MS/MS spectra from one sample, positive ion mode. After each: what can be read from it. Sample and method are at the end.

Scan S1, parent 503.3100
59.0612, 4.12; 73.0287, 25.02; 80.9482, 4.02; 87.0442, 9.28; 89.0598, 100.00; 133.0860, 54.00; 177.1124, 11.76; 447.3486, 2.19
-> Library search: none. Formula candidates: C28H43N2O6+, score 0.27. By mass alone: 133.0860 C6H13O3+, 89.0598 C4H9O2+, 87.0442 C4H7O2+, 73.0287 C3H5O2+. RT 312 s.

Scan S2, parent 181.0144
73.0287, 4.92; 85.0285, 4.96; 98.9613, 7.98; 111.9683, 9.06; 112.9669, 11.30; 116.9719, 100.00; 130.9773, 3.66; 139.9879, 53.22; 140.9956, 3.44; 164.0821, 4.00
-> Reads as inorganic or metal-containing ion. Confidence 0.80. RT 312 s.

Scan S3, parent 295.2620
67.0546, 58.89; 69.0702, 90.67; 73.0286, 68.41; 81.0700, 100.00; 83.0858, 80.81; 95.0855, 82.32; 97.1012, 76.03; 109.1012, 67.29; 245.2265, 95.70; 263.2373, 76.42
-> Tentatively the lipid FA 18:1;O methyl ester (C19H36O3, [M+H-H2O]+). Confidence 0.65. RT 312 s.
Peak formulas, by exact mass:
  263.2373 C18H31O+ (loss of CH4O)
  245.2265 C18H29+ (loss of CH6O2)
  109.1012 C8H13+
  97.1012 C7H13+
  95.0855 C7H11+
  83.0858 C6H11+
  81.0700 C6H9+
  73.0286 C3H5O2+
  69.0702 C5H9+
  67.0546 C5H7+

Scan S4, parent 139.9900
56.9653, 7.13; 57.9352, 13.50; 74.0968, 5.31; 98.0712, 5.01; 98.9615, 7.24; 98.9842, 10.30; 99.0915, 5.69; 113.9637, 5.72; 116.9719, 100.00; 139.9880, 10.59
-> Reads as inorganic or metal-containing ion. A better scan would help confirm this. Confidence 0.78. RT 305 s.

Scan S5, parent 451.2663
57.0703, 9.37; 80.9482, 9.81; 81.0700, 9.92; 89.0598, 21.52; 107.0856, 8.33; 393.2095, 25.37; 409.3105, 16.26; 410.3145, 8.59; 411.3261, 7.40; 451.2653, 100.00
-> Ion C23H40NaO7+, likely [M+Na]+ of C23H40O7; structure open. This ion alone may not settle the call. Confidence 0.83. RT 314 s.
Peak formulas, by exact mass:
  451.2653 C23H40NaO7+ precursor
  107.0856 C8H11+
  89.0598 C4H9O2+
  81.0700 C6H9+
  57.0703 C4H9+

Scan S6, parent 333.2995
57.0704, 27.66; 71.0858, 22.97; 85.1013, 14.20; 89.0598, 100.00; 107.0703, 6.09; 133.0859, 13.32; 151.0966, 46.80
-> [M+H]+ of C19H40O4; a weak lead is 2-[2-(2-tridecoxyethoxy)ethoxy]ethanol, CCCCCCCCCCCCCOCCOCCOCCO or something close to it. Class: Organooxygen compounds. Confidence 0.65. RT 309 s.
Peak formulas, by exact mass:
  151.0966 C6H15O4+
  107.0703 C4H11O3+
  85.1013 C6H13+
  71.0858 C5H11+
  57.0704 C4H9+
Ranked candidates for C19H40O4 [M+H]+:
  2-[2-(2-tridecoxyethoxy)ethoxy]ethanol, CCCCCCCCCCCCCOCCOCCOCCO: 65%
  2-[2-[2-(11-methyldodecoxy)ethoxy]ethoxy]ethanol, CC(C)CCCCCCCCCCOCCOCCOCCO: 4%
  none of these: 31%

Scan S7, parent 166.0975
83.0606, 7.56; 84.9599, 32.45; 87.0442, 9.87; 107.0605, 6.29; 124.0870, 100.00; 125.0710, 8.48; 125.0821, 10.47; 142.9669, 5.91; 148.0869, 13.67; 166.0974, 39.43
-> Ion C8H12N3O+, likely [M+H]+ of C8H11N3O; structure open. Confidence 0.86. RT 310 s.
Peak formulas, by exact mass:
  166.0974 C8H12N3O+ precursor
  148.0869 C8H10N3+ (loss of H2O)
  125.0710 C6H9N2O+ (loss of C2H3N)
  124.0870 C6H10N3+ (loss of C2H2O)
  107.0605 C6H7N2+ (loss of C2H5NO)
  83.0606 C4H7N2+ (loss of C4H5NO)
Ranked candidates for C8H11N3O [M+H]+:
  N-(2,4-diaminophenyl)acetamide, CC(=O)Nc1ccc(N)cc1N: 8%
  CC(=O)Nc1cnc(C)nc1C (in silico): 5%
  N-(2,5-dimethylpyrimidin-4-yl)acetamide, CC(=O)Nc1nc(C)ncc1C (in silico): 3%
  none of these: 84%

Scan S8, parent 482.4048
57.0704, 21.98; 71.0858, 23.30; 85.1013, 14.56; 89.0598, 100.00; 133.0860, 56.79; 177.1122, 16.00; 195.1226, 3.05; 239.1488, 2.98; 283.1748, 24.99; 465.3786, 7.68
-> Ion C25H56NO7+, likely [M+NH4]+ of C25H52O7; structure open. Class: Organooxygen compounds. Confidence 0.89. RT 306 s.
Peak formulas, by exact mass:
  465.3786 C25H53O7+ (loss of NH3)
  283.1748 C12H27O7+
  85.1013 C6H13+
  71.0858 C5H11+
  57.0704 C4H9+
Ranked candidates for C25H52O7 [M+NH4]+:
  CCCCCCCCCCCCCOCCOCCOCCOCCOCCOCCO: 28%
  CCCCCCCCCCCC(C)OCCOCCOCCOCCOCCOCCO (in silico): 6%
  none of these: 66%

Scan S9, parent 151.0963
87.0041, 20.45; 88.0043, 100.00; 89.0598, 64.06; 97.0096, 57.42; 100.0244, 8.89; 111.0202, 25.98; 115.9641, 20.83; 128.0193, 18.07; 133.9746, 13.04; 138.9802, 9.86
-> Ion formula C6H15O4+; adduct and structure open. Possibly formed in the source. Much of the strong signal is not assigned to this ion. RT 305 s.

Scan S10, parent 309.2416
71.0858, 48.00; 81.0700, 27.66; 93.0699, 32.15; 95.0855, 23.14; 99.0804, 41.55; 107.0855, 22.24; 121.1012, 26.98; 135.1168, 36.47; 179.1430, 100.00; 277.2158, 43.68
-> Tentatively the lipid FA 18:3;O methyl ester (C19H32O3, [M+H]+). Confidence 0.65. RT 308 s.
Peak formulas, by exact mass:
  277.2158 C18H29O2+ (loss of CH4O)
  179.1430 C12H19O+
  135.1168 C10H15+
  121.1012 C9H13+
  107.0855 C8H11+
  99.0804 C6H11O+
  95.0855 C7H11+
  93.0699 C7H9+
  81.0700 C6H9+
  71.0858 C5H11+

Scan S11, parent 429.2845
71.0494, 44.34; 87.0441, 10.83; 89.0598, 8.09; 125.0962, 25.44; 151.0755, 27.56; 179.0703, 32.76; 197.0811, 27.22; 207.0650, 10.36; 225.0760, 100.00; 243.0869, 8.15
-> Ion C23H41O7+, likely [M+H]+ of C23H40O7; structure open. Confidence 0.88. RT 314 s.
Peak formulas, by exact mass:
  243.0869 C11H15O6+
  225.0760 C11H13O5+
  207.0650 C11H11O4+
  197.0811 C10H13O4+
  179.0703 C10H11O3+
  151.0755 C9H11O2+
  125.0962 C8H13O+
  89.0598 C4H9O2+
  87.0441 C4H7O2+
  71.0494 C4H7O+

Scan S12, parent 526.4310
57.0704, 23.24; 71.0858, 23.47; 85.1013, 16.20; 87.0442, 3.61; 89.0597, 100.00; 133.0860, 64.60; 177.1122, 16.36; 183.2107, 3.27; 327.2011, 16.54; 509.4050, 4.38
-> [M+NH4]+ of C27H56O8; a weak lead is CCCCCCCCCCCCCOCCOCCOCCOCCOCCOCCOCCO or something close to it. Class: Organooxygen compounds. Confidence 0.69. RT 305 s.
Peak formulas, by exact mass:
  509.4050 C27H57O8+ (loss of NH3)
  327.2011 C14H31O8+
  85.1013 C6H13+
  71.0858 C5H11+
  57.0704 C4H9+
Ranked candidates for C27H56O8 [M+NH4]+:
  CCCCCCCCCCCCCOCCOCCOCCOCCOCCOCCOCCO: 69%
  CC(C)CCCCCCCCCCOCCOCCOCCOCCOCCOCCOCCO: 4%
  none of these: 27%

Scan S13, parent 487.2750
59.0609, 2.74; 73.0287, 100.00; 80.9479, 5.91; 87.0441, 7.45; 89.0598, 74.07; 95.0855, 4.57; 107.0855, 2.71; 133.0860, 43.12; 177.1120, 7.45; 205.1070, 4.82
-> Best ion formula, uncertain: C21H43O12+. Confidence 0.54. RT 315 s.
Peak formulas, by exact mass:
  205.1070 C9H17O5+
  177.1120 C8H17O4+
  133.0860 C6H13O3+
  95.0855 C7H11+
  89.0598 C4H9O2+
  87.0441 C4H7O2+
  73.0287 C3H5O2+
Ranked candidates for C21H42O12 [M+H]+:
  O=COCCOCCOCCOCCOCCOCCOCCOCCOCCOCCO (in silico): 14%
  none of these: 86%

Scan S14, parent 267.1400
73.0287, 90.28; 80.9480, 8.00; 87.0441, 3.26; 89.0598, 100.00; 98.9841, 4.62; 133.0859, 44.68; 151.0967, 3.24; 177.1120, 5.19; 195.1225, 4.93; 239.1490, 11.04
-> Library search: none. No formula scored well. By mass alone: 89.0598 C4H9O2+, 73.0287 C3H5O2+. RT 306 s.

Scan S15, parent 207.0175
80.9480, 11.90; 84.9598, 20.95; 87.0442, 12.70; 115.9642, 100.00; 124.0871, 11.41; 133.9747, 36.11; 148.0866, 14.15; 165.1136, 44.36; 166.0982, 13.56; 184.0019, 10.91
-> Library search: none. No formula scored well. By mass alone: 87.0442 C4H7O2+. RT 315 s.

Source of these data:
Source given for the study: environmental samples
Acquired on: Q Exactive
Preparation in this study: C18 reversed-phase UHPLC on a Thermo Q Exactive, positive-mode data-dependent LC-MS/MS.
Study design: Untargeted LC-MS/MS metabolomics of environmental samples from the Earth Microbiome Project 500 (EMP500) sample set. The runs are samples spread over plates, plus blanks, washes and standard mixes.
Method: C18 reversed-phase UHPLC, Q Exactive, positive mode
Data set: EMP 500 Metabolomics
